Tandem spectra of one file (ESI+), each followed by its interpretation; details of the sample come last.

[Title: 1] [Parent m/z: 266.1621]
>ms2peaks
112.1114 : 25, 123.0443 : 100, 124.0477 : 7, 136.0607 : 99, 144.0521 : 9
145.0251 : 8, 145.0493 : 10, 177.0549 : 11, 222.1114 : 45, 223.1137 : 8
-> Low-mass fragments fit 112.1114 C7H14N+. Retention time: 0.7 min.

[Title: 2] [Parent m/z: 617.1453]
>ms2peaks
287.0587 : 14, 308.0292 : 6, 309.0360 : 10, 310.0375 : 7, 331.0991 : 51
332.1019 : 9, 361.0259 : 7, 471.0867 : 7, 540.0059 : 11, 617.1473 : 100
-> Likely kaempferol-3-O-rutinoside, CC1OC(OCC2OC(Oc3c(-c4ccc(O)cc4)oc4cc(O)cc(O)c4c3=O)C(O)C(O)C2O)C(O)C(O)C1O or a close isomer (C27H30O15, [M+Na]+). Likely class: Flavonoids. A better scan would help confirm this. Retention time: 2.1 min.
Candidates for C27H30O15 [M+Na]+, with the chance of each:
  kaempferol-3-O-rutinoside, CC1OC(OCC2OC(Oc3c(-c4ccc(O)cc4)oc4cc(O)cc(O)c4c3=O)C(O)C(O)C2O)C(O)C(O)C1O, p=0.35
  CC1OC(OCC2OC(Oc3c(-c4ccc(O)c(O)c4)oc4cccc(O)c4c3=O)C(O)C(O)C2O)C(O)C(O)C1O, p=0.09
  Datiscetin-3-O-rutinoside, CC1OC(OCC2OC(Oc3c(-c4ccccc4O)oc4cc(O)cc(O)c4c3=O)C(O)C(O)C2O)C(O)C(O)C1O, p=0.05
  CC1OC(Oc2cc(O)c3c(=O)c(OC4OC(C(O)CO)C(O)C4O)c(-c4ccc(O)cc4)oc3c2)C(O)C(O)C1O, p=0.03
  something else, p=0.48
Peaks:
  308.0292 C15H9NaO6+•
  309.0360 C15H10NaO6+
  331.0991 C12H20NaO9+
  617.1473 precursor

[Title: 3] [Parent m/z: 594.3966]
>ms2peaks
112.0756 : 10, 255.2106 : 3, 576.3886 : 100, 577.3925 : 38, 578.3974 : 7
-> Best ion formula, uncertain: C33H56NO8+. Likely class: Steroids and steroid derivatives. Retention time: 2.3 min.
Peaks:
  112.0756 C6H10NO+
  576.3886 C33H54NO7+ (H2O lost)

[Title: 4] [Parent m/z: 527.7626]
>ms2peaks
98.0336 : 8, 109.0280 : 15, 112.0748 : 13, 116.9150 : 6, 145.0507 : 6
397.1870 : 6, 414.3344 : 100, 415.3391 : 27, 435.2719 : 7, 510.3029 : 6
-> Low-mass fragments fit 145.0507 C7H5N4+, 109.0280 C6H5O2+. Retention time: 2.3 min.

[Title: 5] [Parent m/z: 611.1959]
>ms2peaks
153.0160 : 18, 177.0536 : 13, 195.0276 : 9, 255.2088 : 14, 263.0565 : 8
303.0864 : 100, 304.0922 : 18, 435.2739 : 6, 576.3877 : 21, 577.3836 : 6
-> Best ion formula, uncertain: C28H35O15+. This spectrum alone may not be enough to confirm it. Retention time: 2.3 min.
Candidates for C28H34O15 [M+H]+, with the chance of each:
  Hesperidin, COc1ccc(C2CC(=O)c3c(O)cc(OC4OC(COC5OC(C)C(O)C(O)C5O)C(O)C(O)C4O)cc3O2)cc1O, p=0.19
  something else, p=0.81
Peaks:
  177.0536 C10H9O3+
  195.0276 C9H7O5+
  303.0864 C16H15O6+

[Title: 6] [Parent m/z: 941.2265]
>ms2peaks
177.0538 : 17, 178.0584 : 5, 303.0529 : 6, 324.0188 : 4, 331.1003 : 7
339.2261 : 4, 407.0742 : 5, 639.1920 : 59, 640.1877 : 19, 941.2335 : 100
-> Tentatively CC1OC(OCC2OC(Oc3c(-c4ccc(O)c(O)c4)oc4cc(O)cc(O)c4c3=O)C(OC3OC(COC(=O)C=Cc4ccc(O)cc4)C(O)C(O)C3O)C(O)C2O)C(O)C(O)C1O or a related isomer (C42H46O23, [M+Na]+). Retention time: 2.5 min.
Candidates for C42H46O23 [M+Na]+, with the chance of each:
  COc1cc(C=CC(=O)OCC2(O)COC(OC3C(Oc4c(-c5ccc(O)c(O)c5)oc5cc(O)cc(O)c5c4=O)OC(COC4OC(C)C(O)C(O)C4O)C(O)C3O)C2O)ccc1O, p=0.07
  CC1OC(OCC2OC(Oc3c(-c4ccc(O)c(O)c4)oc4cc(O)cc(O)c4c3=O)C(OC3OC(COC(=O)C=Cc4ccc(O)cc4)C(O)C(O)C3O)C(O)C2O)C(O)C(O)C1O, p=0.03
  something else, p=0.90
Peaks:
  177.0538 C10H9O3+
  331.1003 C12H20NaO9+
  640.1877 C34H33NaO11+•
  941.2335 precursor

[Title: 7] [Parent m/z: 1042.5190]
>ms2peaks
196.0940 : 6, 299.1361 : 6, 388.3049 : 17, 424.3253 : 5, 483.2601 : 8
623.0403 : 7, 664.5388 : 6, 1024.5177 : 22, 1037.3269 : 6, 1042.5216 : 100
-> Best ion formula, uncertain: C49H81NNaO21+. Likely class: Steroids and steroid derivatives. Another ion of the same compound would help confirm this. Retention time: 2.8 min.
Peaks:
  196.0940 C8H15NNaO3+
  299.1361 C14H21NO6+•
  388.3049 C21H42NO5+
  424.3253 C21H46NO7+
  1042.5216 precursor

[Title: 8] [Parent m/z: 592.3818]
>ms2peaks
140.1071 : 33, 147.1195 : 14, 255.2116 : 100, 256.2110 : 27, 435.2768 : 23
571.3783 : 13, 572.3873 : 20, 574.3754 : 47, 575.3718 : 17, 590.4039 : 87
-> The ion is C33H54NO8+. A better scan would help confirm this. Retention time: 2.8 min.

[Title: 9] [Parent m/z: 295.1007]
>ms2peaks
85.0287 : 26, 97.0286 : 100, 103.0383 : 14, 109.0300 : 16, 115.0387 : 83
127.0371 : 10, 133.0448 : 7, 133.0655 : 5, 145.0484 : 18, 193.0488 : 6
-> The ion is C11H19O9+. A better scan would help confirm this. Retention time: 3.0 min.
Candidates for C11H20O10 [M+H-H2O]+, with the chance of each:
  Vicianose, OC1COC(OCC2OC(O)C(O)C(O)C2O)C(O)C1O, p=0.13
  O=CC(O)C(O)C(O)COC1OC(CO)C(O)C(O)C1O, p=0.03
  something else, p=0.84
Peaks:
  85.0287 C4H5O2+
  97.0286 C5H5O2+ (C6H14O7 lost)
  103.0383 C4H7O3+ (C7H12O6 lost)
  115.0387 C5H7O3+ (C6H12O6 lost)
  133.0655 C9H9O+ (C2H10O8 lost)
  145.0484 C6H9O4+ (C5H10O5 lost)
  193.0488 C10H9O4+ (CH10O5 lost)

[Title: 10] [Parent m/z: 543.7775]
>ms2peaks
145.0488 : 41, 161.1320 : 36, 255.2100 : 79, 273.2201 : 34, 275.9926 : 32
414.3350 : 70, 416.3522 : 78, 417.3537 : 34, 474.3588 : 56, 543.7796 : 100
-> Low-mass fragments fit 161.1320 C12H17+. Retention time: 3.1 min.

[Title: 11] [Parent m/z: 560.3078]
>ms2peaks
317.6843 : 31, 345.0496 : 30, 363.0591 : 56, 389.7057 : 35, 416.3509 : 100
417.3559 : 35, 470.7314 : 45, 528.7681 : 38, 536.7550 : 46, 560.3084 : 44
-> Not annotated. Retention time: 3.1 min.

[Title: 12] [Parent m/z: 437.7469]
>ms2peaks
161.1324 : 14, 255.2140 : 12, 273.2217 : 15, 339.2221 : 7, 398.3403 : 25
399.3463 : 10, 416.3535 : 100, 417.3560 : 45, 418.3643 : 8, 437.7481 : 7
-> Low-mass fragments fit 161.1324 C12H17+. Retention time: 3.2 min.

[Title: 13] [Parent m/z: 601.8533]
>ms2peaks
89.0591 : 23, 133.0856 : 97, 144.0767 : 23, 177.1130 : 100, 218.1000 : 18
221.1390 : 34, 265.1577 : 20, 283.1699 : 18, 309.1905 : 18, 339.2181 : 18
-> Low-mass fragments fit 144.0767 C5H10N3O2+, 133.0856 C6H13O3+, 89.0591 C4H9O2+. Retention time: 3.2 min.

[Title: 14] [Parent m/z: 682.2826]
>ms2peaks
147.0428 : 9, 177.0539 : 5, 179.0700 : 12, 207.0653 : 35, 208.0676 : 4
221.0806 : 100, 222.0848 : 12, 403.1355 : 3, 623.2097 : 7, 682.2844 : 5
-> Best ion formula, uncertain: C37H40N5O8+. Another ion of the same compound would help confirm this. Retention time: 3.3 min.
Peaks:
  177.0539 C10H9O3+
  179.0700 C10H11O3+
  221.0806 C12H13O4+
  682.2844 precursor

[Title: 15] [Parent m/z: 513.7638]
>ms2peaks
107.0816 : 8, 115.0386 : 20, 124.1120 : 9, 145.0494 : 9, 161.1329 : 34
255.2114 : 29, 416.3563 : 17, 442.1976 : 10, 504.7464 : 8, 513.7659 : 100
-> Low-mass fragments fit 161.1329 C12H17+, 145.0494 C6H9O4+, 124.1120 C8H14N+, 115.0386 C5H7O3+, 107.0816 C3H11N2O2+. Retention time: 3.3 min.

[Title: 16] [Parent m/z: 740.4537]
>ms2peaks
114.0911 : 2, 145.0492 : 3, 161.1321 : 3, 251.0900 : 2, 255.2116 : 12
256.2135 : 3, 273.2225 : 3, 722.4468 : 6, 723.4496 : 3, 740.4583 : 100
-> C39H66NO12+; most likely C39H65NO12 as [M+H]+. No structure assigned. Retention time: 3.3 min.

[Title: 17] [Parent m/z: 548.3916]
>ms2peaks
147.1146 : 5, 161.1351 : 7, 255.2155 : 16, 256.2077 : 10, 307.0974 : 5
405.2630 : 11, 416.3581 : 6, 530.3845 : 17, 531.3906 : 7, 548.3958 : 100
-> Best ion formula, uncertain: C32H54NO6+. Retention time: 3.4 min.

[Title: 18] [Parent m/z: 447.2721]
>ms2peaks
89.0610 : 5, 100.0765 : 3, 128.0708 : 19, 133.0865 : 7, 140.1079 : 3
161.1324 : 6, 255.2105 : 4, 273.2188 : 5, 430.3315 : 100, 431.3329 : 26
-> Low-mass fragments fit 161.1324 C12H17+, 128.0708 C6H10NO2+. Retention time: 3.4 min.

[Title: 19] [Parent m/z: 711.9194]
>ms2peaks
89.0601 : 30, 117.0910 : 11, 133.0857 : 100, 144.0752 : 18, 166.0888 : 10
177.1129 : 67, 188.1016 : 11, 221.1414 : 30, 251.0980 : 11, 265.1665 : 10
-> Low-mass fragments fit 133.0857 C6H13O3+, 117.0910 C6H13O2+, 89.0601 C4H9O2+. Retention time: 3.5 min.

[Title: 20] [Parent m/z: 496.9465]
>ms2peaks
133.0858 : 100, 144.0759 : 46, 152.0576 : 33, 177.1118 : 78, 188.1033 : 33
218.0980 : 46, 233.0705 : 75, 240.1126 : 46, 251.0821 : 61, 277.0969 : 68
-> Low-mass fragments fit 144.0759 C5H10N3O2+, 133.0858 C6H13O3+. Retention time: 3.5 min.

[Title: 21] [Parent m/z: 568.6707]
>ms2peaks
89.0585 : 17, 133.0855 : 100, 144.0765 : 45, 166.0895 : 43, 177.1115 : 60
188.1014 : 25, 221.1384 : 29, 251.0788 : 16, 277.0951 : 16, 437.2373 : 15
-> Low-mass fragments fit 144.0765 C5H10N3O2+, 133.0855 C6H13O3+. Retention time: 3.7 min.

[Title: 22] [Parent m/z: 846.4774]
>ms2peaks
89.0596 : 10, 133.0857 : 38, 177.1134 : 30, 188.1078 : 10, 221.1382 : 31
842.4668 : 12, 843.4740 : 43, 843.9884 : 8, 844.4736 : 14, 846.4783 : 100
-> Low-mass fragments fit 133.0857 C6H13O3+, 89.0596 C4H9O2+. Retention time: 3.7 min.

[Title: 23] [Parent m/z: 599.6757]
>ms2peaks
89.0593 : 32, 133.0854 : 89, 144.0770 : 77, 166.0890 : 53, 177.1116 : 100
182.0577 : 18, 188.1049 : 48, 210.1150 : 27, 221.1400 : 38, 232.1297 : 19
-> Low-mass fragments fit 133.0854 C6H13O3+, 89.0593 C4H9O2+. Retention time: 3.8 min.

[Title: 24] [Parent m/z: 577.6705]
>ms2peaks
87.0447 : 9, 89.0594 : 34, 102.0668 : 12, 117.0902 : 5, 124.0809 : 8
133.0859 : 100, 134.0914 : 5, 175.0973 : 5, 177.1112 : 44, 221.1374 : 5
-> Low-mass fragments fit 133.0859 C6H13O3+, 89.0594 C4H9O2+. Retention time: 3.8 min.

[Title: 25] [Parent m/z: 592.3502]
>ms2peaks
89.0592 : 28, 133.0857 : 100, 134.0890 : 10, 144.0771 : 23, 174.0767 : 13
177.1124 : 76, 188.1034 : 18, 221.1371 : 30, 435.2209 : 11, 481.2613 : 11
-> Low-mass fragments fit 133.0857 C6H13O3+, 89.0592 C4H9O2+. Retention time: 3.8 min.

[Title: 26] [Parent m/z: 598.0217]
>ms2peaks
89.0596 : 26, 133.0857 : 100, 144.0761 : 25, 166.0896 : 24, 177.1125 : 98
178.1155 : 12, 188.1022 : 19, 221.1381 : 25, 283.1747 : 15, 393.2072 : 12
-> Low-mass fragments fit 144.0761 C5H10N3O2+, 133.0857 C6H13O3+, 89.0596 C4H9O2+. Retention time: 3.8 min.

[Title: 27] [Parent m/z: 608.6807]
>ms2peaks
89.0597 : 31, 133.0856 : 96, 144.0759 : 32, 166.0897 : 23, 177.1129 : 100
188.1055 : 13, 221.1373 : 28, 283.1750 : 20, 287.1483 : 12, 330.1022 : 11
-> Low-mass fragments fit 144.0759 C5H10N3O2+, 133.0856 C6H13O3+, 89.0597 C4H9O2+. Retention time: 3.8 min.

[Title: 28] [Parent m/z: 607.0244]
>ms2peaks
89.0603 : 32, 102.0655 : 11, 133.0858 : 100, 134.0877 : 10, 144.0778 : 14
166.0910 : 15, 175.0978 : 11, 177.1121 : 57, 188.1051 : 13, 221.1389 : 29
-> Low-mass fragments fit 133.0858 C6H13O3+, 102.0655 C3H8N3O+. Retention time: 3.8 min.

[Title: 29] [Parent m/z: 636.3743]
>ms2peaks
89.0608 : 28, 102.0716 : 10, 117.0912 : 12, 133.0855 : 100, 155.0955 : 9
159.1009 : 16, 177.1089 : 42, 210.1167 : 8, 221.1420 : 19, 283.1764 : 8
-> Best ion formula, uncertain: C27H58NO15+. Retention time: 3.9 min.
Candidates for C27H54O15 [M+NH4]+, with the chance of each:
  O=C(CCOCCOCCOCCOCCOCCOCCO)OCCOCCOCCOCCOCCOCCO (in silico), p=0.11
  something else, p=0.89
Peaks:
  117.0912 C6H13O2+
  133.0855 C6H13O3+
  159.1009 C8H15O3+

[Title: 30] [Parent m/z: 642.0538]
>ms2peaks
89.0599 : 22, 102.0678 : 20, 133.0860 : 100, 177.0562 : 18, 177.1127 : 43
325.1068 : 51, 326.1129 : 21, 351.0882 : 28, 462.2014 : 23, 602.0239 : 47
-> Low-mass fragments fit 133.0860 C6H13O3+, 89.0599 C4H9O2+. Retention time: 3.9 min.

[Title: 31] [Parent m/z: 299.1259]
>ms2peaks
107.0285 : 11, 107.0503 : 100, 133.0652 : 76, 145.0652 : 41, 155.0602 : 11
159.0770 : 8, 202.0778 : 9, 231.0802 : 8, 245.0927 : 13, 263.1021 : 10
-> The ion is C18H19O4+. A better scan would help confirm this. Retention time: 4.1 min.

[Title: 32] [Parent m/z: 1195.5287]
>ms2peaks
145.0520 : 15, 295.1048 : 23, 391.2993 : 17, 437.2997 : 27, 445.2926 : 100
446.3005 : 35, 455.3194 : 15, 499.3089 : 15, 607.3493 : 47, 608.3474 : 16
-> Tentatively CC1CCC2(OC1)OC1CC3C4CCC5CC(OC6OC(CO)C(OC7OC(CO)C(O)C(OC8OCC(O)C(O)C8O)C7OC7OC(CO)C(O)C(OC8OCC(O)C(O)C8O)C7O)C(O)C6O)C(O)CC5(C)C4=CC(=O)C3(C)C1C2C or a related isomer (C55H86O28, [M+H]+). Likely class: Steroids and steroid derivatives. Retention time: 4.3 min.
Candidates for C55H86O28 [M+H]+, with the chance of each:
  CC1CCC2(OC1)OC1CC3C4CCC5CC(OC6OC(CO)C(OC7OC(CO)C(O)C(OC8OCC(O)C(O)C8O)C7OC7OC(CO)C(O)C(OC8OCC(O)C(O)C8O)C7O)C(O)C6O)C(O)CC5(C)C4=CC(=O)C3(C)C1C2C, p=0.40
  CC1CCC2(OC1)OC1CC3C4CC=C5CC(OC6OC(CO)C(OC7OC(CO)C(O)C(OC8OCC(O)C(O)C8O)C7OC7OC(CO)C(O)C(OC8OCC(O)C(O)C8O)C7O)C(O)C6O)C(O)CC5(C)C4CC(=O)C3(C)C1C2C, p=0.08
  CC1CCC2(OC1)OC1CC3C4CC(O)C5CC(OC6OC(CO)C(OC7OC(CO)C(O)C(OC8OCC(O)C(O)C8O)C7OC7OCC(O)C(OC8OC(CO)C(O)C(O)C8O)C7O)C(O)C6O)CCC5(C)C4=CC(=O)C3(C)C1C2C, p=0.05
  something else, p=0.47
Peaks:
  391.2993 C28H39O+
  445.2926 C27H41O5+
  446.3005 C27H42O5+•
  455.3194 C22H47O9+
  499.3089 C23H47O11+

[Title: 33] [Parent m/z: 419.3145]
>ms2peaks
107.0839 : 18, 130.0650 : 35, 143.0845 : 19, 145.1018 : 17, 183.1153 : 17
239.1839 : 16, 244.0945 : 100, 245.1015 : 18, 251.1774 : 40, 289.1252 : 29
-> Best ion formula, uncertain: C26H43O4+. A better scan would help confirm this. Much of the strong signal is not assigned to this ion. Retention time: 4.6 min.

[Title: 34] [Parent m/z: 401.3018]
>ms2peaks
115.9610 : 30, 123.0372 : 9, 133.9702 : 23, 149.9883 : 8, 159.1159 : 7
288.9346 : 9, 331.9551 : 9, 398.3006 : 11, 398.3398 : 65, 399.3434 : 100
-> Best ion formula, uncertain: C26H41O3+. A better scan would help confirm this. Much of the strong signal is not assigned to this ion. Retention time: 4.6 min.

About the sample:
Source: Homo sapiens and Solanum lycopersicum mixture
Instrument: maXis
Serum percent: 0
Material: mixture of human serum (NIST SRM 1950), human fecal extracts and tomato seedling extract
Extract: 70/30 methanol/water, SPE Oasis HLB
Data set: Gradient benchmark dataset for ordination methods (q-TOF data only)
